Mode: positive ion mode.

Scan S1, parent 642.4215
111.0442/34 118.0156/10 135.1174/12 137.0600/183(C8H9O2+) 147.1170/11 179.1067/14 193.1226/17 203.1801/30 213.1645/14 231.1744/36 249.1852/61(C16H25O2+) 277.1801/999(C17H25O3+) 295.1573/14 295.1908/360(C17H27O4+)
Interpretation: C34H60NO10+; most likely C17H28O5 as [2M+NH4]+. No structure assigned. This ion alone may not settle the call. Estimated probability 0.88. Elutes at 570 s.

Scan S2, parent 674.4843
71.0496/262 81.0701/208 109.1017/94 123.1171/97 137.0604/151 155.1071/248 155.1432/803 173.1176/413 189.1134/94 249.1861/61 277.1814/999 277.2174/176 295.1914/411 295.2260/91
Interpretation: Small ions: 173.1176 C9H17O3+, 155.1432 C10H19O+, 155.1071 C9H15O2+, 137.0604 C8H9O2+, 123.1171 C9H15+, 109.1017 C8H13+, 81.0701 C6H9+, 71.0496 C4H7O+. No confident formula. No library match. Elutes at 570 s.

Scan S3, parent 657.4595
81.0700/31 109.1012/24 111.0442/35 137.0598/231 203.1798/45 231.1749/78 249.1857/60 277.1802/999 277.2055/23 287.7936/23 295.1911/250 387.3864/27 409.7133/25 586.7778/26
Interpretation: Formula candidates: C37H61N4O6+ (75% of fragment height); C36H65O10+ (69% of fragment height). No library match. Elutes at 570 s.

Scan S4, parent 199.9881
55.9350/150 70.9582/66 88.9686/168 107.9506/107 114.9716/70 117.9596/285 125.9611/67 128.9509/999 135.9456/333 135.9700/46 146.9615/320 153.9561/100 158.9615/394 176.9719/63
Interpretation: Likely inorganic or metal-containing ion. Estimated probability 0.80. Elutes at 576 s.

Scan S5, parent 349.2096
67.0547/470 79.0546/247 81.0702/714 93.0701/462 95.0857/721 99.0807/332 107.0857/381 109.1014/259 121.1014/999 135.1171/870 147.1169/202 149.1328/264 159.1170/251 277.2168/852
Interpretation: Small ions: 149.1328 C11H17+, 147.1169 C11H15+, 109.1014 C8H13+, 107.0857 C8H11+, 99.0807 C6H11O+, 95.0857 C7H11+, 93.0701 C7H9+, 81.0702 C6H9+, 79.0546 C6H7+, 67.0547 C5H7+. No confident formula. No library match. Elutes at 578 s.

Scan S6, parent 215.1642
67.0547/152(C5H7+) 69.0703/91(C5H9+) 81.0702/999(C6H9+) 83.0858/94(C6H11+) 95.0857/868(C7H11+) 97.1016/46(C7H13+) 109.1017/54(C8H13+) 119.0860/62(C9H11+) 135.1167/68 137.0947/47 137.1327/987(C10H17+) 155.1431/510(C10H19O+) 161.1328/107(C12H17+) 179.1446/56
Interpretation: C12H23O3+; most likely C12H22O3 as [M+H]+. No structure assigned. Estimated probability 0.96. Elutes at 580 s.

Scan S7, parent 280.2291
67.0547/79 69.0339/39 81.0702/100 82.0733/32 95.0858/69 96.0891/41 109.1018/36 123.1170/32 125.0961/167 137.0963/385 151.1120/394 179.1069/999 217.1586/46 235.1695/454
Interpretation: Small ions: 151.1120 C10H15O+, 137.0963 C9H13O+, 125.0961 C8H13O+, 95.0858 C7H11+, 81.0702 C6H9+, 67.0547 C5H7+. No confident formula. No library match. Elutes at 583 s.

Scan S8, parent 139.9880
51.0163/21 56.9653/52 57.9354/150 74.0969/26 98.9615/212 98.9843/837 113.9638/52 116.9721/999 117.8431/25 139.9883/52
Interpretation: Likely inorganic or metal-containing ion. Estimated probability 0.80. Elutes at 583 s.

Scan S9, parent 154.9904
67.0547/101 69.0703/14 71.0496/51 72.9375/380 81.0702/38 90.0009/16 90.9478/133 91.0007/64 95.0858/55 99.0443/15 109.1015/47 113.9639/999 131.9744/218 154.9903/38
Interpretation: Likely inorganic or metal-containing ion. Estimated probability 0.80. Elutes at 587 s.

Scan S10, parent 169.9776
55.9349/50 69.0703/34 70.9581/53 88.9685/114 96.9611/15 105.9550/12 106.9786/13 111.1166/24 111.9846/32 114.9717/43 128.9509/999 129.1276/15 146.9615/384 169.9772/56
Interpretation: Likely inorganic or metal-containing ion. Estimated probability 0.80. Elutes at 588 s.

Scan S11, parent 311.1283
67.0547/45(C5H7+) 71.0859/61(C5H11+) 81.0701/44(C6H9+) 83.0857/55(C6H11+) 95.0857/43(C7H11+) 99.0806/43(C6H11O+) 107.0493/876(C7H7O+) 133.1014/69 147.0442/999(C9H7O2+) 159.1170/42(C12H15+) 205.0862/156(C12H13O3+) 275.2010/125 293.2111/44 311.1283/229(C19H19O4+ precursor)
Interpretation: C19H19O4+; most likely C19H18O4 as [M+H]+. No structure assigned. Estimated probability 0.82. Elutes at 595 s.
Ranked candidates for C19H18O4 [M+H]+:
5-hydroxy-1,7-bis(4-hydroxyphenyl)hepta-4,6-dien-3-one, O=C(C=C(O)C=Cc1ccc(O)cc1)CCc1ccc(O)cc1, p=0.42
not listed, p=0.58

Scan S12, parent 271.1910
81.0701/169(C6H9+) 93.0700/208(C7H9+) 95.0856/192(C7H11+) 107.0856/154(C8H11+) 109.1013/156(C8H13+) 119.0857/154(C9H11+) 121.1013/176 133.1013/326 137.0962/140(C9H13O+) 189.1640/479(C14H21+) 207.1745/247(C14H23O+) 235.1696/450(C15H23O2+) 253.1803/200(C15H25O3+) 271.1907/999(C15H27O4+ precursor)
Interpretation: C15H27O4+; most likely C15H26O4 as [M+H]+. No structure assigned. Estimated probability 0.86. Elutes at 595 s.

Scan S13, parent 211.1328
67.0546/205(C5H7+) 81.0338/866(C5H5O+) 81.0703/328(C6H9+) 83.0495/289(C5H7O+) 83.0858/436(C6H11+) 91.0546/199(C7H7+) 95.0493/342(C6H7O+) 95.0857/264(C7H11+) 128.9509/999 146.9616/398 147.1176/235(C11H15+) 157.1017/245(C12H13+) 175.1122/231(C12H15O+) 193.1226/616(C12H17O2+)
Interpretation: C12H19O3+; most likely C12H18O3 as [M+H]+. No structure assigned. Estimated probability 0.93. Elutes at 596 s.
Ranked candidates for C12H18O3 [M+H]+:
2-furan-octanoic acid, O=C(O)CCCCCCCc1ccco1, p=0.38
not listed, p=0.62

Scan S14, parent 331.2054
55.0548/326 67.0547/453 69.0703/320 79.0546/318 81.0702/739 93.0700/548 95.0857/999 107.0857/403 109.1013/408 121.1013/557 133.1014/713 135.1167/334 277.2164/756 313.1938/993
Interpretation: Losses from the precursor: H2O to 313.1938. Small ions: 109.1013 C8H13+, 107.0857 C8H11+, 95.0857 C7H11+, 93.0700 C7H9+, 81.0702 C6H9+, 79.0546 C6H7+, 69.0703 C5H9+, 67.0547 C5H7+, 55.0548 C4H7+. No confident formula. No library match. Elutes at 597 s.

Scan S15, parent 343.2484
67.0547/122(C5H7+) 69.0703/238(C5H9+) 71.0859/349(C5H11+) 95.0856/84(C7H11+) 99.0806/246(C6H11O+) 109.1013/195(C8H13+) 139.1119/272(C9H15O+) 151.1119/154(C10H15O+) 155.1069/153(C9H15O2+) 165.1276/155(C11H17O+) 171.1382/999(C10H19O2+) 173.1175/183(C9H17O3+) 275.2009/95(C18H27O2+) 293.2114/419(C18H29O3+)
Interpretation: Tentatively the lipid FA 18:2;O3 methyl ester (C19H34O5, [M+H]+). Estimated probability 0.59. Elutes at 599 s.

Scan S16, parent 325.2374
67.0547/444(C5H7+) 71.0860/999(C5H11+) 81.0702/399(C6H9+) 93.0701/328(C7H9+) 95.0857/439(C7H11+) 99.0806/660(C6H11O+) 109.1013/622(C8H13+) 151.0754/337(C9H11O2+) 151.1120/409(C10H15O+) 209.1539/464(C13H21O2+) 275.2009/408(C18H27O2+) 293.2112/908(C18H29O3+) 307.2266/636(C19H31O3+) 325.2365/555(C19H33O4+ precursor)
Interpretation: Tentatively the lipid FA 18:3;O2 methyl ester (C19H32O4, [M+H]+). Estimated probability 0.51. Elutes at 600 s.

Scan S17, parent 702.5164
67.0547/16 69.0704/63(C5H9+) 71.0859/49(C5H11+) 83.0857/22 99.0806/55(C6H11O+) 109.1012/41(C8H13+) 139.1121/131(C9H15O+) 155.1069/103(C9H15O2+) 171.1382/999(C10H19O2+) 173.1174/160(C9H17O3+) 193.1223/45(C12H17O2+) 211.1331/152(C12H19O3+) 293.2116/207(C18H29O3+) 311.2223/32
Interpretation: Tentatively the lipid FA 18:2;O3 methyl ester (C19H34O5, [2M+NH4]+). This ion alone may not settle the call. Estimated probability 0.55. Elutes at 600 s.

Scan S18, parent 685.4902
67.0547/44(C5H7+) 69.0703/119(C5H9+) 71.0859/69(C5H11+) 93.0698/27 99.0806/65(C6H11O+) 109.1013/69(C8H13+) 139.1120/184(C9H15O+) 155.1070/102(C9H15O2+) 171.1382/999(C10H19O2+) 173.1177/156(C9H17O3+) 193.1232/33 211.1334/96(C12H19O3+) 275.2013/28 293.2115/186(C18H29O3+)
Interpretation: Best ion formula, uncertain: C38H69O10+. Estimated probability 0.66. Elutes at 600 s.

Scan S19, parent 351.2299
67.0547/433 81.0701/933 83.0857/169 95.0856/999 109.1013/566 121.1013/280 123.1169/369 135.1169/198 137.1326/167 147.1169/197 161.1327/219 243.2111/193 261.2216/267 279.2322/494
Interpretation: Small ions: 161.1327 C12H17+, 147.1169 C11H15+, 137.1326 C10H17+, 123.1169 C9H15+, 109.1013 C8H13+, 95.0856 C7H11+, 83.0857 C6H11+, 81.0701 C6H9+, 67.0547 C5H7+. Formula candidates: C17H36O5P+ (84% of fragment height); C22H32NaO2+ (100% of fragment height). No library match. Elutes at 600 s.

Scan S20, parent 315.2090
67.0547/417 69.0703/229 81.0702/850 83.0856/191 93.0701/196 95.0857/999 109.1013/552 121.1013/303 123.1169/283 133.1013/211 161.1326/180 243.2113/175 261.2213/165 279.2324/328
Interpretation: Losses from the precursor: HCl to 279.2324. Small ions: 161.1326 C12H17+, 123.1169 C9H15+, 109.1013 C8H13+, 95.0857 C7H11+, 93.0701 C7H9+, 83.0856 C6H11+, 81.0702 C6H9+, 69.0703 C5H9+, 67.0547 C5H7+. Formula candidates: C18H32ClO2+ (100% of fragment height). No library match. Elutes at 601 s.

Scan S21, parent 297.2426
67.0547/555(C5H7+) 69.0704/191(C5H9+) 81.0701/966(C6H9+) 83.0857/179(C6H11+) 93.0700/237(C7H9+) 95.0856/999(C7H11+) 107.0858/244(C8H11+) 109.1013/534(C8H13+) 121.1011/383 123.1168/226(C9H15+) 135.1169/225 147.1169/193(C11H15+) 261.2217/206(C18H29O+) 279.2316/577(C18H31O2+)
Interpretation: Tentatively the lipid FA 18:1;O2 (C18H34O4, [M+H-H2O]+). Estimated probability 0.55. Elutes at 602 s.

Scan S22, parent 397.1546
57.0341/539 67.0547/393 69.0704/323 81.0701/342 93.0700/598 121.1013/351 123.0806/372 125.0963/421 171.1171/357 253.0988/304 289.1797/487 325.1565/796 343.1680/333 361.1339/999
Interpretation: Losses from the precursor: 2 H2O to 361.1339. Small ions: 171.1171 C13H15+, 125.0963 C8H13O+, 123.0806 C8H11O+, 93.0700 C7H9+, 81.0701 C6H9+, 69.0704 C5H9+, 67.0547 C5H7+, 57.0341 C3H5O+. Formula candidates: C21H27NaO4P+ (95% of fragment height). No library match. Elutes at 604 s.

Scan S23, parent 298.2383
81.0703/62(C6H9+) 83.0494/198(C5H7O+) 93.0699/59(C7H9+) 95.0856/92(C7H11+) 107.0856/52(C8H11+) 109.0649/87(C7H9O+) 109.1011/65(C8H13+) 111.0805/68(C7H11O+) 125.0599/999(C7H9O2+) 133.1020/45 207.1751/75(C14H23O+) 235.1696/913(C15H23O2+) 253.1802/192(C15H25O3+) 280.2359/44
Interpretation: Best ion formula, uncertain: C17H32NO3+. Estimated probability 0.69. Elutes at 609 s.

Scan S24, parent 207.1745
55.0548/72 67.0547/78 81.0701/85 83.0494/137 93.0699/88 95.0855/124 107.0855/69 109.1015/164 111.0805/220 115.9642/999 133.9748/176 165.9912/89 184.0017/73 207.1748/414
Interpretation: C14H23O+; most likely C14H22O as [M+H]+. No structure assigned. Much of the strong signal is not assigned to this ion. Elutes at 609 s.

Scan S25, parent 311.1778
67.0547/284(C5H7+) 81.0701/385(C6H9+) 91.0543/380(C7H7+) 93.0701/508(C7H9+) 95.0857/476(C7H11+) 105.0701/520(C8H9+) 107.0857/292(C8H11+) 119.0857/550(C9H11+) 131.0858/312(C10H11+) 133.1013/594 147.1170/341(C11H15+) 173.1327/465(C13H17+) 275.2011/999(C18H27O2+) 293.2116/373
Interpretation: Best ion formula, uncertain: C18H28ClO2+. Estimated probability 0.50. Elutes at 609 s.

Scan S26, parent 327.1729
57.0340/937(C3H5O+) 81.0702/467(C6H9+) 105.0701/472(C8H9+) 119.0857/553(C9H11+) 131.0857/684(C10H11+) 145.1014/656(C11H13+) 147.0806/634(C10H11O+) 157.1014/481(C12H13+) 159.1174/450(C12H15+) 199.1482/362(C15H19+) 201.1271/492 219.1382/578(C14H19O2+) 273.1852/999(C18H25O2+) 291.1960/451(C18H27O3+)
Interpretation: Best ion formula, uncertain: C18H28ClO3+. Estimated probability 0.78. Elutes at 611 s.

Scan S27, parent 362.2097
57.0341/269(C3H5O+) 117.0698/196(C9H9+) 131.0857/230(C10H11+) 145.1013/356(C11H13+) 157.1015/253(C12H13+) 159.1172/229(C12H15+) 199.1481/364(C15H19+) 201.1273/202 217.1594/267(C15H21O+) 219.1383/410 255.1746/234 273.1852/999 291.1953/201 309.1628/328(C18H26ClO2+)
Interpretation: Best ion formula, uncertain: C18H33ClNO4+. This ion alone may not settle the call. Estimated probability 0.67. Elutes at 611 s.

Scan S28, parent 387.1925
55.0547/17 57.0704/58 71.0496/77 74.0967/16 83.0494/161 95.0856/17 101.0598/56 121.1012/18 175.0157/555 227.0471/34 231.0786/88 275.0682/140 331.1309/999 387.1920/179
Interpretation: Best ion formula, uncertain: C21H27N2O5+. Elutes at 612 s.

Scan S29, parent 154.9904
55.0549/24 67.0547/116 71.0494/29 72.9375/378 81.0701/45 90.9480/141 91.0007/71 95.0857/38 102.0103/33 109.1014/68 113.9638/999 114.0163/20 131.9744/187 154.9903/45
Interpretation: Likely inorganic or metal-containing ion. Estimated probability 0.80. Elutes at 615 s.

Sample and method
Instrument: Q Exactive
Study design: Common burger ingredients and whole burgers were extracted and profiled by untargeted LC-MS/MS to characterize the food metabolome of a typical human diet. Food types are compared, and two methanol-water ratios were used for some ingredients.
Run details: extract: methanol-water 1:1; method: reverse phase C18, positive ESI, Q Exactive; material: Pickles
Study: Burger ingredients common human diet
